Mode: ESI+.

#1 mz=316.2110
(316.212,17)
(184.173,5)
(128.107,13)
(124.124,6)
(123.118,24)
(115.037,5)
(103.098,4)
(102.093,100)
Ion formula probably C16H30NO5+. This scan alone may not settle the call. Some main peaks are unassigned, so the spectrum may be mixed. Retention time: 140 s.

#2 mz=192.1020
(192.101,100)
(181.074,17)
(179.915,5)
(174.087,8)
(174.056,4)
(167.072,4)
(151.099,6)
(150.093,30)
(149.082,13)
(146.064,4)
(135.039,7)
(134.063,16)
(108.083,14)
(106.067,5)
Composition C11H14NO2+; not identified further. Retention time: 142 s.

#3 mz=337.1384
(331.216,11)
(295.122,15)
(291.132,31)
(273.120,8)
(250.127,14)
(249.124,100) "C13H17N2O3+ (C3H4O3 lost)"
(232.113,12)
(231.114,52) "C13H15N2O2+ (C3H6O4 lost)"
(204.106,8)
(192.064,36)
(178.053,13)
(166.050,70) "C8H8NO3+ (C8H13NO3 lost)"
(127.095,8)
(126.092,10) "C7H12NO+"
Ion C16H21N2O6+, likely [M+H]+ of C16H20N2O6; structure open. Retention time: 158 s.

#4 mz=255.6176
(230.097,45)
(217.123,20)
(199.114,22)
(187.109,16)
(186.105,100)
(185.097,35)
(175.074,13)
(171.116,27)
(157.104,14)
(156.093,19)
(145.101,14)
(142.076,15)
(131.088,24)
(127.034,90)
No annotation. Retention time: 161 s.

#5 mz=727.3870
(727.390,82) "C33H55N6O12+ precursor"
(615.334,17) "C27H47N6O10+ (C6H8O2 lost)"
(468.252,16)
(467.240,11) "C23H35N2O8+"
(373.223,16)
(355.193,31)
(338.176,12) "C21H24NO3+"
(243.136,99) "C12H15N6+"
(225.120,14) "C6H17N4O5+"
(207.129,11)
(131.081,11) "C5H11N2O2+"
(115.069,11)
(114.061,15)
(113.062,100)
Ion C33H55N6O12+, likely [M+H]+ of C33H54N6O12; structure open. Retention time: 163 s.
Structure candidates for C33H54N6O12 [M+H]+, most likely first: CC1=CC(=O)N(O)CCCC(N)C(=O)OCCC(C)=CC(=O)N(O)CCCC(N)C(=O)OCCC(C)=CC(=O)N(O)CCCC(N)C(=O)OCC1 (0.38) | desferricoprogen B, CC(=CC(=O)N(O)CCCC(N)C(=O)OCCC(C)=CC(=O)N(O)CCCC1N=C(O)C(CCCN(O)C(=O)C=C(C)CCO)N=C1O)CCO (0.17) | CC1=CC(=O)N(O)CCCC(N)C(=O)COCC(C)=CC(=O)N(O)CCCC(N)C(=O)OCCC(C)=CC(=O)N(O)CCCC(N)C(=O)OCC1 (0.07) | CC1=CCC(=O)N(O)CCC(N)C(=O)OCCC(C)=CC(=O)N(O)CCCC(N)C(=O)OCCC(C)=CC(=O)N(O)CCCC(N)C(=O)OCC1 (0.05) | something else (0.33)

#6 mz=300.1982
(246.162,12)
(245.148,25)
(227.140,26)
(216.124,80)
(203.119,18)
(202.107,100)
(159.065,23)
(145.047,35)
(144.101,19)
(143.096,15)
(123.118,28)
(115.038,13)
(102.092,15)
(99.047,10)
Unassigned. Retention time: 169 s.

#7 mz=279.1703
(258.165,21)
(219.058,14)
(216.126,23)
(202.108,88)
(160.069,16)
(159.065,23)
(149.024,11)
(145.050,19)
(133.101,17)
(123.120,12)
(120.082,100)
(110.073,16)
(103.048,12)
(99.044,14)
Ion formula probably C15H23N2O3+. Some main peaks are unassigned, so the spectrum may be mixed. Retention time: 175 s.

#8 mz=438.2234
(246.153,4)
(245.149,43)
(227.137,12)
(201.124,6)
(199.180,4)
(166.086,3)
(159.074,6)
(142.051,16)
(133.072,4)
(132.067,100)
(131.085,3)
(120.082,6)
Ion formula probably C21H32N3O7+. This scan alone may not settle the call. Retention time: 185 s.

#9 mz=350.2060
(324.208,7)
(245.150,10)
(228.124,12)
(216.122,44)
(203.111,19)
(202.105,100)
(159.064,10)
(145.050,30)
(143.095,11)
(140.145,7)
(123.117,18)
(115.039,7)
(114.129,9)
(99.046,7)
Ion formula probably C18H28N3O4+. This scan alone may not settle the call. Retention time: 186 s.

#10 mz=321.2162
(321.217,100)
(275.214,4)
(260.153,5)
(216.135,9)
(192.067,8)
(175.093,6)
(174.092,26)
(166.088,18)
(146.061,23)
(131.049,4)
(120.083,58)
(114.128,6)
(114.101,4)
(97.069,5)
Ion C18H29N2O3+, likely [M+H]+ of C18H28N2O3; structure open. Retention time: 186 s.

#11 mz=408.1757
(345.138,5)
(249.086,4)
(234.115,6)
(232.059,5)
(205.065,4)
(204.065,19) "C11H10NO3+"
(167.054,9)
(166.050,100) "C8H8NO3+"
(164.034,4) "C8H6NO3+"
(153.109,5)
(152.108,30) "C9H14NO+"
Ion formula probably C19H26N3O7+. Retention time: 187 s.

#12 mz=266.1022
(259.058,5)
(221.095,14)
(220.097,100) "C12H14NO3+ (CH2O2 lost)"
(204.076,12)
(191.027,4)
(179.053,4)
(178.054,26)
(177.095,6)
(173.131,5)
(167.059,8)
(166.049,47)
(133.001,4)
(123.045,13) "C7H7O2+ (C6H9NO3 lost)"
(107.050,5) "C7H7O+ (C6H9NO4 lost)"
Composition C13H16NO5+; not identified further. This scan alone may not settle the call. Retention time: 189 s.

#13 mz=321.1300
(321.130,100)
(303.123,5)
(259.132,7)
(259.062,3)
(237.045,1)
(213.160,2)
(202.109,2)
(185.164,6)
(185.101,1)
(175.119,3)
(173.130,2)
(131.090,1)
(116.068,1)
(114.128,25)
Ion formula probably C15H22NaO6+. This scan alone may not settle the call. Retention time: 190 s.

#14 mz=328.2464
(288.204,7)
(271.174,7)
(227.176,15)
(199.180,20)
(185.104,12)
(175.119,21)
(142.086,3)
(115.131,11)
(114.128,100) "C7H16N+"
Ion formula probably C18H34NO4+. This scan alone may not settle the call. Retention time: 195 s.

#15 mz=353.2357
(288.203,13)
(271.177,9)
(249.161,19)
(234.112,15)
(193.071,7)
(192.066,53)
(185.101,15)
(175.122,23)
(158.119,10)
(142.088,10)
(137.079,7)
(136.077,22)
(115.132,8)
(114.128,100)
Small ions: 136.077 C8H10NO+, 114.128 C7H16N+. Commonly read as 136.077 (tyrosine immonium), though other structures fit. Retention time: 196 s.

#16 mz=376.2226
(358.212,6) "C20H28N3O3+ (H2O lost)"
(264.141,14)
(263.140,100) "C14H19N2O3+ (C6H11NO lost)"
(214.087,6) "C13H12NO2+ (C7H18N2O2 lost)"
(211.144,5) "C11H19N2O2+ (C9H11NO2 lost)"
(185.104,5)
(183.147,7)
(175.122,10)
(174.095,13)
(166.087,8) "C9H12NO2+"
(149.014,4)
(128.142,10)
(120.082,13) "C8H10N+"
(114.130,4)
Ion C20H30N3O4+, likely [M+H]+ of C20H29N3O4; structure open. Retention time: 198 s.
Structure candidates for C20H29N3O4 [M+H]+, most likely first: Ile-Pro-Phe, CCC(C)C(N)C(=O)N1CCCC1C(=O)NC(Cc1ccccc1)C(=O)O (0.38) | Leu-Pro-Phe, CC(C)CC(N)C(=O)N1CCCC1C(=O)NC(Cc1ccccc1)C(=O)O (0.12) | something else (0.50)

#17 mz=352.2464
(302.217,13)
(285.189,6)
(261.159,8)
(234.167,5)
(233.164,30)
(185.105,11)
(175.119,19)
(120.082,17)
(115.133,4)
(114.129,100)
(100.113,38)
Ion formula probably C20H34NO4+. This scan alone may not settle the call. Retention time: 206 s.

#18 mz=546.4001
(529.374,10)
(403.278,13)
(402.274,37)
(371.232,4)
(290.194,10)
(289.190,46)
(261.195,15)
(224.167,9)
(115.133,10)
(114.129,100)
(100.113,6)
Small ions: 114.129 C7H16N+, 100.113 C6H14N+. Retention time: 210 s.

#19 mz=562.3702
(562.372,91) "C28H48N7O5+ precursor"
(389.260,24)
(388.260,61) "C22H34N3O3+ (C6H14N4O2 lost)"
(302.220,18) "C13H28N5O3+"
(285.193,14) "C13H25N4O3+"
(261.160,17) "C15H21N2O2+"
(234.170,8)
(233.166,58) "C14H21N2O+"
(185.102,36)
(175.119,29) "C6H15N4O2+"
(120.082,29)
(114.128,42) "C7H16N+"
(101.116,14)
(100.114,100)
Ion formula probably C28H48N7O5+. Retention time: 211 s.

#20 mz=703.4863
(703.488,100) "C36H63N8O6+ precursor"
(530.377,7)
(529.373,23)
(403.277,12)
(402.274,46)
(302.217,9)
(290.192,5)
(289.191,26) "C17H25N2O2+"
(261.195,10)
(224.165,3) "C13H22NO2+"
(185.103,7) "C7H13N4O2+"
(175.120,11) "C6H15N4O2+"
(115.131,4)
(114.129,65)
Ion formula probably C36H63N8O6+. Retention time: 213 s.
Structure candidates for C36H62N8O6 [M+H]+, most likely first: CCC(C)C(C(=O)NC(CCCN=C(N)N)C(=O)O)N(C)C(=O)C(CC(C)C)NC(=O)C(Cc1ccccc1)NC(=O)C(CC(C)C)N(C)C (0.17) | something else (0.83)

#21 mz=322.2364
(296.024,3)
(289.189,7)
(261.158,5)
(258.162,3)
(245.150,4)
(233.169,7)
(183.115,3)
(120.085,4)
(119.088,3)
(115.135,9)
(114.128,100) "C7H16N+"
(113.093,6)
(112.087,12)
Ion C19H32NO3+, likely [M+H]+ of C19H31NO3; structure open. Retention time: 215 s.

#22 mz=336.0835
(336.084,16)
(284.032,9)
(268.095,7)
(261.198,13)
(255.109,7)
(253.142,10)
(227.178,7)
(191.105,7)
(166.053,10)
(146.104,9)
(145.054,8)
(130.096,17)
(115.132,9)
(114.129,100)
Composition C17H15NNaO5+; not identified further. This ion alone may not settle the call. Some main peaks are unassigned, so the spectrum may be mixed. Retention time: 215 s.

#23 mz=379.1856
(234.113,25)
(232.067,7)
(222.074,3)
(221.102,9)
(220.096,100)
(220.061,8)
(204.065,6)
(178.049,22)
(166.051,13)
Formula candidates: C19H27N2O6+ 0.36. Retention time: 217 s.

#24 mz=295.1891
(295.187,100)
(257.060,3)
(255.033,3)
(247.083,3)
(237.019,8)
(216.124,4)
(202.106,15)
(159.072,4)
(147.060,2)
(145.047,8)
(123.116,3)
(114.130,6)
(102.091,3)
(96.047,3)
Small ions: 123.116 C9H15+. Retention time: 218 s.

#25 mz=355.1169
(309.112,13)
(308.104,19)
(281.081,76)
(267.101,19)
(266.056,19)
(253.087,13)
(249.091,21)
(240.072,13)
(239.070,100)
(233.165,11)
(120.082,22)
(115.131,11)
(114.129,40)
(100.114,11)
Losses from the precursor: CH2O2 to 309.112. Small ions: 120.082 C8H10N+. Commonly read as 120.082 (phenylalanine immonium), though other structures fit. Retention time: 220 s.

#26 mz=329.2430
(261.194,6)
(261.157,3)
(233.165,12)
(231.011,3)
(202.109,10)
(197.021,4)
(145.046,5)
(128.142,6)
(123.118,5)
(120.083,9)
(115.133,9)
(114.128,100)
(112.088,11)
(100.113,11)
Small ions: 114.128 C7H16N+. Formula candidates: C17H33N2O4+ 0.31. Retention time: 223 s.

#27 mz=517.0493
(424.102,19) "C19H21ClN2O7+•"
(289.040,21)
(288.045,12)
(287.043,74)
(263.102,11) "C13H15N2O4+"
(234.063,28) "C9H16NO2S2+"
(231.015,100)
(216.052,9) "C9H14NOS2+"
(205.061,18) "C10H9N2O3+"
(178.063,92) "C7H13ClNO2+"
(177.068,13) "C8H14ClO2+"
(163.041,10)
(153.031,10) "C5H10ClO3+"
(141.030,10) "C5H5N2O3+"
Ion C20H22ClN2O8S2+, likely [M+H]+ of C20H21ClN2O8S2; structure open. Retention time: 224 s.
Structure candidates for C20H21ClN2O8S2 [M+H]+, most likely first: COc1ccc(C2SSC34CC5(O)C(Cl)C=CC(O)C5ON3C(=O)C2NC4=O)c(O)c1OC (0.41) | COc1cc(C2SSC34CC5(O)C(Cl)C=CC(O)C5ON3C(=O)C2NC4=O)cc(O)c1OC (0.07) | COc1cc(OC)c(O)c(C2SSC34CC5(O)C(Cl)C=CC(O)C5ON3C(=O)C2NC4=O)c1 (0.06) | something else (0.46)

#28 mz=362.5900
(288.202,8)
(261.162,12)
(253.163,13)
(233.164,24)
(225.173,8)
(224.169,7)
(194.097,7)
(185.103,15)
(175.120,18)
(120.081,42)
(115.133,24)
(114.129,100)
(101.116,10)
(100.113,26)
Small ions: 120.081 C8H10N+, 100.113 C6H14N+. Commonly read as 120.081 (phenylalanine immonium), though other structures fit. Retention time: 230 s.

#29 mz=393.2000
(391.202,3)
(235.115,11)
(234.112,100) "C13H16NO3+ (C7H13NO3 lost)"
(193.069,3)
(192.066,21) "C10H10NO3+"
(179.054,6)
(178.050,65) "C9H8NO3+"
(166.050,10) "C8H8NO3+"
Ion formula probably C20H29N2O6+. Retention time: 239 s.

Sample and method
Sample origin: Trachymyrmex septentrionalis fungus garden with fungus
MS platform: maXis
Extract: dichloromethane-methanol 2:1
Strain: JKS1884
Method: C18 reverse phase, ESI positive, maXis Q-TOF
Material: fungus garden
Study: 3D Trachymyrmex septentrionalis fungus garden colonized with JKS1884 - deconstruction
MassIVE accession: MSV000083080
